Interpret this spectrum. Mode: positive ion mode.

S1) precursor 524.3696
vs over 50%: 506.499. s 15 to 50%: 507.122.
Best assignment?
Tentative composition C26H55NO7P+. A better scan would help confirm this. Some main peaks are unassigned, so the spectrum may be mixed. Retention time: 12.8 min.

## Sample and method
Mass spectrometer: LTQ Orbitrap Velos (Thermo Scientific)
Run type: pooled QC
Dataset: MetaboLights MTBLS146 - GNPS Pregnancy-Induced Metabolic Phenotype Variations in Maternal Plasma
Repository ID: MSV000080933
